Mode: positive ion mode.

MsmsSpectrum(spectrum_id=1, selected_ion_mz=854.5680, mass_to_charge=np.array([184.0726, 353.3053, 387.2905, 577.5178, 795.4877, 836.6157, 837.5535, 854.5705]), intensity=np.array([14, 1, 1, 13, 1, 1, 2, 100]), ion=["C5H15NO4P+", "C22H41O3+", "C25H39O3+", "C37H69O4+", "", "", "", "precursor"])
Call: Ion formula probably C43H85NO13P+. Eluted at 340 s.

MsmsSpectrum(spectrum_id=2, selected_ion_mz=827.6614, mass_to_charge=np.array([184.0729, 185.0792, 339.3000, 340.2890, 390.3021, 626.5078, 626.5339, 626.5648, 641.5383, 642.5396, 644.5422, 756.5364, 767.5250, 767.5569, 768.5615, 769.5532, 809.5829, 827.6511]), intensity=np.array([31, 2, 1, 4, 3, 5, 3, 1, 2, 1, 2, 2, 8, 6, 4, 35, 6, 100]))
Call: Ion formula probably C47H92N2O7P+. Eluted at 342 s.

MsmsSpectrum(spectrum_id=3, selected_ion_mz=842.5892, mass_to_charge=np.array([184.0724, 339.2891, 389.3046, 653.5533, 784.5792, 807.5529, 825.5650, 842.5887]), intensity=np.array([4, 100, 92, 5, 6, 10, 40, 63]), ion=["", "C21H39O3+", "C25H41O3+", "C43H73O4+", "", "C46H80O9P+ (H2O + NH3 lost)", "C46H82O10P+ (NH3 lost)", "precursor"])
Call: Ion formula probably C46H85NO10P+. Eluted at 342 s.

MsmsSpectrum(spectrum_id=4, selected_ion_mz=788.5259, mass_to_charge=np.array([184.0728, 361.2710, 603.5344, 647.5037, 730.5319, 788.5367]), intensity=np.array([6, 3, 75, 72, 6, 100]), ion=["C5H15NO4P+", "", "C39H71O4+", "C43H67O4+", "", ""])
Call: Ion formula probably C45H75NO8P+. A better scan would help confirm this. Eluted at 352 s.

MsmsSpectrum(spectrum_id=5, selected_ion_mz=776.5569, mass_to_charge=np.array([184.0732, 577.5110, 591.5273, 635.5032, 718.5368, 732.5553, 774.0704, 776.5573]), intensity=np.array([16, 1, 1, 16, 1, 1, 1, 100]), ion=["C5H15NO4P+", "", "", "", "", "", "", "precursor"])
Call: Ion formula probably C45H79NO7P+. Eluted at 357 s.

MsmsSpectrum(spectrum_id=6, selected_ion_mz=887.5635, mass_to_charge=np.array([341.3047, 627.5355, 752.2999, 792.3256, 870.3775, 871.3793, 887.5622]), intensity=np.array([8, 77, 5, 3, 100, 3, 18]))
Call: Ion formula C47H84O13P+; adduct and structure open. Some main peaks are unassigned, so the spectrum may be mixed. Eluted at 358 s.

MsmsSpectrum(spectrum_id=7, selected_ion_mz=696.4918, mass_to_charge=np.array([203.1794, 238.2509, 251.2360, 269.2242, 307.2254, 336.2289, 361.2732, 484.2838, 555.4738, 661.4273, 678.5060, 679.4448, 679.4671, 696.4944]), intensity=np.array([1, 2, 1, 2, 1, 18, 39, 3, 15, 1, 2, 1, 1, 100]), ion=["", "", "", "", "", "C16H35NO4P+", "C23H37O3+", "C25H43NO6P+", "C37H63O3+", "", "", "", "", "precursor"])
Call: A weak lead: PE O-34:5, C39H70NO7P, [M+H]+. Eluted at 359 s.

MsmsSpectrum(spectrum_id=8, selected_ion_mz=752.5586, mass_to_charge=np.array([125.0004, 184.0740, 325.2749, 526.3304, 611.5021, 752.5574]), intensity=np.array([1, 24, 1, 1, 11, 100]), ion=["", "C5H15NO4P+", "", "C28H49NO6P+", "", "precursor"])
Call: Ion formula probably C43H79NO7P+. Class: Glycerophospholipids. Eluted at 367 s.

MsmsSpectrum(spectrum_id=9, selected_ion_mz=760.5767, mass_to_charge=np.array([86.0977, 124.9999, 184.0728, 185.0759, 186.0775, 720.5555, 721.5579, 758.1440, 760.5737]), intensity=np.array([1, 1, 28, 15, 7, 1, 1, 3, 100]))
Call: Likely the lipid PC 34:2 (C42H80NO8P, [M+H]+). The selected precursor is its M+2 isotope peak. Eluted at 369 s.

MsmsSpectrum(spectrum_id=10, selected_ion_mz=710.5118, mass_to_charge=np.array([203.1768, 252.2699, 265.2516, 350.2443, 361.2737, 424.2861, 484.2794, 569.4952, 692.5049, 710.5124]), intensity=np.array([2, 2, 1, 19, 38, 1, 3, 12, 2, 100]), ion=["", "C17H34N+", "", "C17H37NO4P+", "C23H37O3+", "", "C25H43NO6P+", "C38H65O3+", "C40H71NO6P+ (H2O lost)", "precursor"])
Call: Ion formula probably C40H73NO7P+. Eluted at 374 s.

MsmsSpectrum(spectrum_id=11, selected_ion_mz=790.5440, mass_to_charge=np.array([184.0725, 339.2895, 480.3410, 550.3297, 605.5474, 649.5173, 788.0438]), intensity=np.array([35, 2, 2, 5, 8, 100, 4]), ion=["C5H15NO4P+", "", "", "C30H49NO6P+", "C39H73O4+", "C43H69O4+", ""])
Call: Ion formula probably C45H77NO8P+. Class: Glycerophospholipids. Eluted at 379 s.

MsmsSpectrum(spectrum_id=12, selected_ion_mz=742.5727, mass_to_charge=np.array([184.0732, 599.5026, 600.5093, 601.5179]), intensity=np.array([16, 2, 4, 100]), ion=["C5H15NO4P+", "", "", "C39H69O4+"])
Call: Likely the lipid PC O-34:3 (C42H80NO7P, [M+H]+). A better scan would help confirm this. Eluted at 382 s.

MsmsSpectrum(spectrum_id=13, selected_ion_mz=753.5830, mass_to_charge=np.array([327.2905, 478.3280, 479.3379, 551.5103, 570.5214, 579.5440, 580.5391, 581.5413, 612.5103, 613.5182, 625.4256, 625.9256, 640.2819, 694.5101, 694.5499, 713.4440, 736.5852, 751.1061]), intensity=np.array([6, 100, 8, 18, 33, 6, 13, 33, 17, 16, 12, 13, 10, 48, 12, 6, 6, 7]), ion=["", "", "C25H49N2NaO3P+", "C32H68N2NaO3+", "", "", "", "", "", "", "", "", "", "C38H74NNaO6P+ (C3H9N lost)", "", "", "", ""])
Call: Likely the lipid SM 36:1;O2 (C41H83N2O6P, [M+Na]+). A better scan would help confirm this. Eluted at 387 s.

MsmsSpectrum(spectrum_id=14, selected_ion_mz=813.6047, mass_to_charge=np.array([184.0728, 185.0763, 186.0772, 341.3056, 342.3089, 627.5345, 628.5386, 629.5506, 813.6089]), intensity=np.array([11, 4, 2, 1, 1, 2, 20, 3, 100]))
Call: Ion formula probably C45H86N2O8P+. A better scan would help confirm this. Eluted at 391 s.

MsmsSpectrum(spectrum_id=15, selected_ion_mz=724.5275, mass_to_charge=np.array([119.0859, 129.0566, 133.1015, 171.1164, 203.1796, 266.2847, 269.2270, 279.2686, 287.2377, 330.2793, 361.2735, 364.2609, 438.2988, 484.2830, 583.5080, 706.5168, 722.2128, 724.5260]), intensity=np.array([3, 3, 3, 3, 9, 9, 8, 9, 2, 3, 100, 88, 6, 18, 57, 10, 3, 68]), ion=["", "", "", "", "C15H23+", "C18H36N+", "C20H29+", "C19H35O+", "", "", "C23H37O3+", "", "C21H45NO6P+", "C25H43NO6P+", "C39H67O3+", "C41H73NO6P+ (H2O lost)", "", "precursor"])
Call: A weak lead: PE O-36:5, C41H74NO7P, [M+H]+. Eluted at 394 s.

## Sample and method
Species: Mus musculus
Run details: material: macrophages; method: QTOF positive mode; genotype: wild type
Study: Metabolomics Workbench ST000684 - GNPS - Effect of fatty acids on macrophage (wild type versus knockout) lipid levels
